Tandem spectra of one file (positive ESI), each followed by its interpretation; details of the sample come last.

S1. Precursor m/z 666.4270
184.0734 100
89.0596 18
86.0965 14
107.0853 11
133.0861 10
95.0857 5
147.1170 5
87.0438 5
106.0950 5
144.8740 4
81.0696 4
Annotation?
Small ions: 147.1170 C11H15+, 133.0861 C6H13O3+, 107.0853 C8H11+, 95.0857 C7H11+, 89.0596 C4H9O2+, 86.0965 C5H12N+. Often a marker: 89.0596 (polyethylene glycol unit); isomers are possible. It comes off at 383 s.

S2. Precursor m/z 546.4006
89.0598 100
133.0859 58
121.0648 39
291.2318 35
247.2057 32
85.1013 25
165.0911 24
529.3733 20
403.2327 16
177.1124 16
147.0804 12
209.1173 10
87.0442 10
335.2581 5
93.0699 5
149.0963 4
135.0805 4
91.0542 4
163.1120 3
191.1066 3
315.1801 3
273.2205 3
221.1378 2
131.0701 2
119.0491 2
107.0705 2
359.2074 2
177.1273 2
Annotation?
Tentatively CCCCCCCCCc1ccc(OCCOCCOCCOCCOCCOCCOCCO)cc1 or a related isomer (C29H52O8, [M+NH4]+). Likely class: Benzene and substituted derivatives. It comes off at 383 s.
Structure candidates for C29H52O8 [M+NH4]+, most likely first: CCCCCCCCCc1ccc(OCCOCCOCCOCCOCCOCCOCCO)cc1, p=0.22 | CCCCCCC(C)(C)c1ccc(OCCOCCOCCOCCOCCOCCOCCO)cc1, p=0.18 | other, p=0.60
Peak formulas, by exact mass: 85.1013 C6H13+ | 87.0442 C4H7O2+ | 93.0699 C7H9+ | 121.0648 C8H9O+ | 135.0805 C9H11O+ | 147.0804 C10H11O+ | 149.0963 C10H13O+ | 165.0911 C10H13O2+ | 209.1173 C12H17O3+ | 247.2057 C17H27O+ | 291.2318 C19H31O2+ | 403.2327 C20H35O8+ | 529.3733 C29H53O8+ loss of NH3

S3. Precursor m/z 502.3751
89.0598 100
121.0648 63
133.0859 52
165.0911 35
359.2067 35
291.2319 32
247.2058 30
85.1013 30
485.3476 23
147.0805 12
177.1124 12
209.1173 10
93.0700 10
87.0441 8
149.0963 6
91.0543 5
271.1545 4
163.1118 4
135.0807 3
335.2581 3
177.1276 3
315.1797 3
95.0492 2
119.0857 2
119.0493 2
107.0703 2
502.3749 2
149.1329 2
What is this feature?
Tentatively CCCCCCCCCc1ccc(OCCOCCOCCOCCOCCOCCO)cc1 or a related isomer (C27H48O7, [M+NH4]+). It comes off at 383 s.
Structure candidates for C27H48O7 [M+NH4]+, most likely first: CCCCCCC(C)(C)c1ccc(OCCOCCOCCOCCOCCOCCO)cc1, p=0.21 | CCCCCCCCCc1ccc(OCCOCCOCCOCCOCCOCCO)cc1, p=0.14 | other, p=0.65
Peak formulas, by exact mass: 85.1013 C6H13+ | 87.0441 C4H7O2+ | 91.0543 C7H7+ | 93.0700 C7H9+ | 121.0648 C8H9O+ | 147.0805 C10H11O+ | 149.0963 C10H13O+ | 165.0911 C10H13O2+ | 209.1173 C12H17O3+ | 247.2058 C17H27O+ | 359.2067 C18H31O7+ | 485.3476 C27H49O7+ loss of NH3 | 502.3749 C27H52NO7+ (precursor)

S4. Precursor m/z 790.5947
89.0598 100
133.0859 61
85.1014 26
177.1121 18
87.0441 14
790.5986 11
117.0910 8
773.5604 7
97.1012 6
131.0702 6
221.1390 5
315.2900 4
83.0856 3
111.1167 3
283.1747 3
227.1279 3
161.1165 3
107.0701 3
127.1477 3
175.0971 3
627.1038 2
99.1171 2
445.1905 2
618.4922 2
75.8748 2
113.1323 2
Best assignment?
Small ions: 133.0859 C6H13O3+, 131.0702 C6H11O3+, 117.0910 C6H13O2+, 97.1012 C7H13+, 89.0598 C4H9O2+, 87.0441 C4H7O2+, 85.1014 C6H13+. Often a marker: 133.0859 (polyethylene glycol unit), 89.0598 (polyethylene glycol unit); isomers are possible. It comes off at 384 s.

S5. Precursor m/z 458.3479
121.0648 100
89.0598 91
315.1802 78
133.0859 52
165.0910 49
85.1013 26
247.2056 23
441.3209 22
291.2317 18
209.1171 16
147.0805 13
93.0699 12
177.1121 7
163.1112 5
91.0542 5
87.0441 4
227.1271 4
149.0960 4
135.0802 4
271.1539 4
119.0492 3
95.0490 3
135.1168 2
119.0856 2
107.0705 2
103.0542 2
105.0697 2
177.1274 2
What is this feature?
Tentatively CCCCCCCCCc1ccc(OCCOCCOCCOCCOCCO)cc1 or a related isomer (C25H44O6, [M+NH4]+). It comes off at 386 s.
Structure candidates for C25H44O6 [M+NH4]+, most likely first: CCCCCCC(C)(C)c1ccc(OCCOCCOCCOCCOCCO)cc1, p=0.28 | CCCCCCCCCc1ccc(OCCOCCOCCOCCOCCO)cc1, p=0.14 | other, p=0.58
Peak formulas, by exact mass: 85.1013 C6H13+ | 87.0441 C4H7O2+ | 91.0542 C7H7+ | 93.0699 C7H9+ | 121.0648 C8H9O+ | 147.0805 C10H11O+ | 163.1112 C11H15O+ | 165.0910 C10H13O2+ | 209.1171 C12H17O3+ | 227.1271 C12H19O4+ | 247.2056 C17H27O+ | 315.1802 C16H27O6+ | 441.3209 C25H45O6+ loss of NH3

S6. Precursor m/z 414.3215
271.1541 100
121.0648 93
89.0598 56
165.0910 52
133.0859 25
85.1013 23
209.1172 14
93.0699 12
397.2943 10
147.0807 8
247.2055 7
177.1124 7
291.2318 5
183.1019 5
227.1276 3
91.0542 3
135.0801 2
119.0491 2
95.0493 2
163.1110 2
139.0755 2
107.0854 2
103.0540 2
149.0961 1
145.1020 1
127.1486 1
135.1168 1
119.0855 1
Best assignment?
C23H44NO5+; most likely C23H40O5 as [M+NH4]+. No structure assigned. It comes off at 386 s.
Structure candidates for C23H40O5 [M+NH4]+, most likely first: CCCCCCC(C)(C)c1ccc(OCCOCCOCCOCCO)cc1, p=0.30 | other, p=0.70
Peak formulas, by exact mass: 85.1013 C6H13+ | 93.0699 C7H9+ | 121.0648 C8H9O+ | 147.0807 C10H11O+ | 165.0910 C10H13O2+ | 183.1019 C10H15O3+ | 209.1172 C12H17O3+ | 271.1541 C14H23O5+ | 397.2943 C23H41O5+ loss of NH3

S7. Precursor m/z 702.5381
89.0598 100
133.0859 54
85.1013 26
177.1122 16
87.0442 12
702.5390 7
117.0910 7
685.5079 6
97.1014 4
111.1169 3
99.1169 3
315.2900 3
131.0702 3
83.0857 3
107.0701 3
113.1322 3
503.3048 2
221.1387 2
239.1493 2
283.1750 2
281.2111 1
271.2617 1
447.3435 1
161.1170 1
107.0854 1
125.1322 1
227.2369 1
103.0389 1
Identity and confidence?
C35H76NO12+; most likely C35H72O12 as [M+NH4]+. No structure assigned. Likely class: Organooxygen compounds. It comes off at 387 s.
Structure candidates for C35H72O12 [M+NH4]+, most likely first: CCCCCCCCCCCCCOCCOCCOCCOCCOCCOCCOCCOCCOCCOCCOCCO, p=0.47 | CC(C)CCCCCCCCCCOCCOCCOCCOCCOCCOCCOCCOCCOCCOCCOCCO, p=0.04 | other, p=0.49
Peak formulas, by exact mass: 85.1013 C6H13+ | 87.0442 C4H7O2+ | 89.0598 C4H9O2+ | 97.1014 C7H13+ | 117.0910 C6H13O2+ | 133.0859 C6H13O3+ | 177.1122 C8H17O4+ | 685.5079 C35H73O12+ loss of NH3 | 702.5390 C35H76NO12+ (precursor)

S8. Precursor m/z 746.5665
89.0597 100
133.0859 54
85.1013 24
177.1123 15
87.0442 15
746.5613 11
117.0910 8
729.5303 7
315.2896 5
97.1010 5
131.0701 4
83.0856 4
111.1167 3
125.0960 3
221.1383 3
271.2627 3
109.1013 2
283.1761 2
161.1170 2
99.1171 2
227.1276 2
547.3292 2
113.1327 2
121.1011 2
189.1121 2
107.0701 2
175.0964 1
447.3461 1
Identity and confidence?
Tentatively CCCCCCCCCCCCCOCCOCCOCCOCCOCCOCCOCCOCCOCCOCCOCCOCCO or a related isomer (C37H76O13, [M+NH4]+). It comes off at 387 s.
Structure candidates for C37H76O13 [M+NH4]+, most likely first: CCCCCCCCCCCCCOCCOCCOCCOCCOCCOCCOCCOCCOCCOCCOCCOCCO, p=0.37 | CC(C)CCCCCCCCCCOCCOCCOCCOCCOCCOCCOCCOCCOCCOCCOCCOCCO, p=0.04 | other, p=0.59
Peak formulas, by exact mass: 85.1013 C6H13+ | 87.0442 C4H7O2+ | 89.0597 C4H9O2+ | 97.1010 C7H13+ | 117.0910 C6H13O2+ | 133.0859 C6H13O3+ | 177.1123 C8H17O4+ | 315.2896 C19H39O3+ | 746.5613 C37H80NO13+ (precursor)

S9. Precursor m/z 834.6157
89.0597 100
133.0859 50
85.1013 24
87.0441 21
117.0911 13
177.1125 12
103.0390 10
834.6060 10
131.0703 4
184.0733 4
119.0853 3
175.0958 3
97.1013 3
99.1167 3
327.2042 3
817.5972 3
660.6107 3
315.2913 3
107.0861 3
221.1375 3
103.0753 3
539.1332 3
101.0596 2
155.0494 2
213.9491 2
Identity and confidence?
Tentatively CCCCCCCCCCCCCOCCOCCOCCOCCOCCOCCOCCOCCOCCOCCOCCOCCOCCOCCO or a related isomer (C41H84O15, [M+NH4]+). It comes off at 388 s.
Structure candidates for C41H84O15 [M+NH4]+, most likely first: CCCCCCCCCCCCCOCCOCCOCCOCCOCCOCCOCCOCCOCCOCCOCCOCCOCCOCCO, p=0.37 | CC(C)CCCCCCCCCCOCCOCCOCCOCCOCCOCCOCCOCCOCCOCCOCCOCCOCCOCCO, p=0.05 | other, p=0.58
Peak formulas, by exact mass: 85.1013 C6H13+ | 87.0441 C4H7O2+ | 89.0597 C4H9O2+ | 103.0390 C4H7O3+ | 117.0911 C6H13O2+ | 131.0703 C6H11O3+ | 133.0859 C6H13O3+ | 177.1125 C8H17O4+ | 834.6060 C41H88NO15+ (precursor)

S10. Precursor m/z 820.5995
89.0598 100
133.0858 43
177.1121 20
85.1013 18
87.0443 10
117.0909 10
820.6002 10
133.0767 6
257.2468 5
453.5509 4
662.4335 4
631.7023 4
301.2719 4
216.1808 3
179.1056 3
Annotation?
Tentatively CCCCCCCCCCCCOCCOCCOCCOCCOCCOCCOCCOCCOCCOCCOCCOCCOCCOCCO or a related isomer (C40H82O15, [M+NH4]+). Likely class: Organooxygen compounds. It comes off at 388 s.
Structure candidates for C40H82O15 [M+NH4]+, most likely first: CCCCCCCCCCCCOCCOCCOCCOCCOCCOCCOCCOCCOCCOCCOCCOCCOCCOCCO, p=0.55 | other, p=0.45
Peak formulas, by exact mass: 85.1013 C6H13+ | 87.0443 C4H7O2+ | 89.0598 C4H9O2+ | 117.0909 C6H13O2+ | 133.0858 C6H13O3+ | 177.1121 C8H17O4+ | 257.2468 C16H33O2+ | 820.6002 C40H86NO15+ (precursor)

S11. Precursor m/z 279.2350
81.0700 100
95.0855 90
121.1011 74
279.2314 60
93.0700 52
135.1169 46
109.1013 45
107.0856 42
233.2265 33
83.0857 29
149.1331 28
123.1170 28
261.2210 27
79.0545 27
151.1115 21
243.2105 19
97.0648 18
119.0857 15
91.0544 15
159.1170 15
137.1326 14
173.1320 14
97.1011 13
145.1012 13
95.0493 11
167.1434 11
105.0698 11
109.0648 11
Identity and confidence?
Small ions: 79.0545 C6H7+. It comes off at 389 s.

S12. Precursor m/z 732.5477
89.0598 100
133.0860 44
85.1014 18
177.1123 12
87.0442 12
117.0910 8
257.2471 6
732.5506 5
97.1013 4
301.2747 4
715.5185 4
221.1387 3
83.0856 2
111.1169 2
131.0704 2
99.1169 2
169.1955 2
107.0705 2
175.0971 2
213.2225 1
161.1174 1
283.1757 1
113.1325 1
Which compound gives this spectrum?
Tentatively CCCCCCCCCCCCOCCOCCOCCOCCOCCOCCOCCOCCOCCOCCOCCOCCO or a related isomer (C36H74O13, [M+NH4]+). Likely class: Organooxygen compounds. It comes off at 390 s.
Structure candidates for C36H74O13 [M+NH4]+, most likely first: CCCCCCCCCCCCOCCOCCOCCOCCOCCOCCOCCOCCOCCOCCOCCOCCO, p=0.55 | other, p=0.45
Peak formulas, by exact mass: 85.1014 C6H13+ | 87.0442 C4H7O2+ | 89.0598 C4H9O2+ | 97.1013 C7H13+ | 117.0910 C6H13O2+ | 133.0860 C6H13O3+ | 177.1123 C8H17O4+ | 257.2471 C16H33O2+ | 301.2747 C18H37O3+ | 715.5185 C36H75O13+ loss of NH3 | 732.5506 C36H78NO13+ (precursor)

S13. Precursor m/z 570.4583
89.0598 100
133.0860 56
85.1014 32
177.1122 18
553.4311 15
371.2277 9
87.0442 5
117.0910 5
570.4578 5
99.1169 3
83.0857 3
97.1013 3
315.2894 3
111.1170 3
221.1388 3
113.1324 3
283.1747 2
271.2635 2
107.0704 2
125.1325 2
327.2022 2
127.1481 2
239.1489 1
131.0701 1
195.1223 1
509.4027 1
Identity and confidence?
C29H64NO9+; most likely C29H60O9 as [M+NH4]+. No structure assigned. Likely class: Organooxygen compounds. It comes off at 391 s.
Structure candidates for C29H60O9 [M+NH4]+, most likely first: CCCCCCCCCCCCCOCCOCCOCCOCCOCCOCCOCCOCCO, p=0.24 | CCCCCCCCCCCCOCCOCCOCCOCCOCCOCCOCCOCCOC, p=0.04 | CC(C)CCCCCCCCCCOCCOCCOCCOCCOCCOCCOCCOCCO, p=0.03 | other, p=0.69
Peak formulas, by exact mass: 85.1014 C6H13+ | 87.0442 C4H7O2+ | 89.0598 C4H9O2+ | 117.0910 C6H13O2+ | 133.0860 C6H13O3+ | 177.1122 C8H17O4+ | 371.2277 C16H35O9+ | 553.4311 C29H61O9+ loss of NH3 | 570.4578 C29H64NO9+ (precursor)

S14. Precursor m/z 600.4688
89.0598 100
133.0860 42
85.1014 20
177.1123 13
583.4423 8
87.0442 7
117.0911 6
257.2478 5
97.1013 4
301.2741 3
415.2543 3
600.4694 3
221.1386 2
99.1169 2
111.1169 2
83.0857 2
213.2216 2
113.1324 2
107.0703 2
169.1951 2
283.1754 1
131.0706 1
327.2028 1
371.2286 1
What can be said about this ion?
Tentatively CCCCCCCCCCOCC(C)OCC(C)OCCOCCOCCOCCOCCOCCOCCO or a related isomer (C30H62O10, [M+NH4]+). It comes off at 391 s.
Structure candidates for C30H62O10 [M+NH4]+, most likely first: CCCCCCCCCCOCC(C)OCC(C)OCCOCCOCCOCCOCCOCCOCCO, p=0.51 | Polidocanol, CCCCCCCCCCCCOCCOCCOCCOCCOCCOCCOCCOCCOCCO, p=0.03 | other, p=0.46
Peak formulas, by exact mass: 85.1014 C6H13+ | 87.0442 C4H7O2+ | 89.0598 C4H9O2+ | 117.0911 C6H13O2+ | 133.0860 C6H13O3+ | 177.1123 C8H17O4+ | 257.2478 C16H33O2+ | 583.4423 C30H63O10+ loss of NH3 | 600.4694 C30H66NO10+ (precursor)

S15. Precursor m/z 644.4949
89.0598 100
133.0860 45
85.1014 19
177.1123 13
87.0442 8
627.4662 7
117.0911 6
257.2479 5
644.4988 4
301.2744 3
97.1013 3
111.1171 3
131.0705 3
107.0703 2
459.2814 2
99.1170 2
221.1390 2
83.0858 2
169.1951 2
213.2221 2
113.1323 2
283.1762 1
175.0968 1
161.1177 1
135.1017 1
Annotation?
Tentatively CCCCCCCCCCCCOCCOCCOCCOCCOCCOCCOCCOCCOCCOCCO or a related isomer (C32H66O11, [M+NH4]+). It comes off at 392 s.
Structure candidates for C32H66O11 [M+NH4]+, most likely first: CCCCCCCCCCCCOCCOCCOCCOCCOCCOCCOCCOCCOCCOCCO, p=0.67 | CC(C)CC(C)CC(CC(C)C)OCCOCCOCCOCCOCCOCCOCCOCCOCCOCCO, p=0.03 | other, p=0.30
Peak formulas, by exact mass: 85.1014 C6H13+ | 87.0442 C4H7O2+ | 89.0598 C4H9O2+ | 117.0911 C6H13O2+ | 133.0860 C6H13O3+ | 177.1123 C8H17O4+ | 257.2479 C16H33O2+ | 627.4662 C32H67O11+ loss of NH3 | 644.4988 C32H70NO11+ (precursor)

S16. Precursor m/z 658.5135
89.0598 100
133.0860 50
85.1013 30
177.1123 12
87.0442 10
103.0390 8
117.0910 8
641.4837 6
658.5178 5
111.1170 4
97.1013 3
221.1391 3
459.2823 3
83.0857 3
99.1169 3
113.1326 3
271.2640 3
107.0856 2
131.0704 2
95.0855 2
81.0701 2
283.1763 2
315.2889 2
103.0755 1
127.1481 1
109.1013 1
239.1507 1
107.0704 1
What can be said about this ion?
Tentatively C13-Alcohol-10-ethoxylate, CCCCCCCCCCCCCOCCOCCOCCOCCOCCOCCOCCOCCOCCOCCO or a related isomer (C33H68O11, [M+NH4]+). Likely class: Organooxygen compounds. It comes off at 393 s.
Structure candidates for C33H68O11 [M+NH4]+, most likely first: C13-Alcohol-10-ethoxylate, CCCCCCCCCCCCCOCCOCCOCCOCCOCCOCCOCCOCCOCCOCCO, p=0.41 | CC(C)CCCCCCCCCCOCCOCCOCCOCCOCCOCCOCCOCCOCCOCCO, p=0.05 | other, p=0.54
Peak formulas, by exact mass: 85.1013 C6H13+ | 87.0442 C4H7O2+ | 89.0598 C4H9O2+ | 103.0390 C4H7O3+ | 117.0910 C6H13O2+ | 133.0860 C6H13O3+ | 177.1123 C8H17O4+ | 641.4837 C33H69O11+ loss of NH3 | 658.5178 C33H72NO11+ (precursor)

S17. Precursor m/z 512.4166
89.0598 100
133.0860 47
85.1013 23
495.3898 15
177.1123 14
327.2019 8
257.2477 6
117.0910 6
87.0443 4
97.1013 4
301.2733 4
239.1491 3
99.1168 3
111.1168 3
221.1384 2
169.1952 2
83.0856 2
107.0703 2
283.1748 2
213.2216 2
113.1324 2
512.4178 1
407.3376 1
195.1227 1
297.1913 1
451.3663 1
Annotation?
[M+NH4]+ of C26H54O8; probably Dodecylheptaglycol, CCCCCCCCCCCCOCCOCCOCCOCCOCCOCCOCCO or a near isomer. Likely class: Organooxygen compounds. It comes off at 393 s.
Structure candidates for C26H54O8 [M+NH4]+, most likely first: Dodecylheptaglycol, CCCCCCCCCCCCOCCOCCOCCOCCOCCOCCOCCO, p=0.70 | other, p=0.30
Peak formulas, by exact mass: 85.1013 C6H13+ | 87.0443 C4H7O2+ | 89.0598 C4H9O2+ | 117.0910 C6H13O2+ | 133.0860 C6H13O3+ | 177.1123 C8H17O4+ | 257.2477 C16H33O2+ | 327.2019 C14H31O8+ | 495.3898 C26H55O8+ loss of NH3 | 512.4178 C26H58NO8+ (precursor)

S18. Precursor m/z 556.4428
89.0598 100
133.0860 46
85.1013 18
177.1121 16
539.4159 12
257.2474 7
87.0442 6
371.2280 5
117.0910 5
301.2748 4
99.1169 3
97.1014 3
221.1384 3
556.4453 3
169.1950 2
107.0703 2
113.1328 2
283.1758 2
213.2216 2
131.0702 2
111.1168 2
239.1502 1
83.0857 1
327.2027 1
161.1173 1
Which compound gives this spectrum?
Tentatively Octaethylene glycol monododecyl ether, CCCCCCCCCCCCOCCOCCOCCOCCOCCOCCOCCOCCO or a related isomer (C28H58O9, [M+NH4]+). It comes off at 394 s.
Structure candidates for C28H58O9 [M+NH4]+, most likely first: Octaethylene glycol monododecyl ether, CCCCCCCCCCCCOCCOCCOCCOCCOCCOCCOCCOCCO, p=0.58 | other, p=0.42
Peak formulas, by exact mass: 85.1013 C6H13+ | 87.0442 C4H7O2+ | 89.0598 C4H9O2+ | 117.0910 C6H13O2+ | 133.0860 C6H13O3+ | 177.1121 C8H17O4+ | 257.2474 C16H33O2+ | 371.2280 C16H35O9+ | 539.4159 C28H59O9+ loss of NH3 | 556.4453 C28H62NO9+ (precursor)

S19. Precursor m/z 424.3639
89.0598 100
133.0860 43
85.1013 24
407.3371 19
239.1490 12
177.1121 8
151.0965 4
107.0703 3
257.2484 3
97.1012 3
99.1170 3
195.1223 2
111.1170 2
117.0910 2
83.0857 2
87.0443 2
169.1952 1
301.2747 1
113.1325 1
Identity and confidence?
[M+NH4]+ of C22H46O6; probably Laureth-5, CCCCCCCCCCCCOCCOCCOCCOCCOCCO or a near isomer. It comes off at 395 s.
Structure candidates for C22H46O6 [M+NH4]+, most likely first: Laureth-5, CCCCCCCCCCCCOCCOCCOCCOCCOCCO, p=0.82 | other, p=0.18
Peak formulas, by exact mass: 85.1013 C6H13+ | 151.0965 C6H15O4+ | 239.1490 C10H23O6+ | 407.3371 C22H47O6+ loss of NH3

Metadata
Study organism: Homo sapiens
Instrument: Q Exactive
Sample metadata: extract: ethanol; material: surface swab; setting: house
Data set: Homechem LCMS data
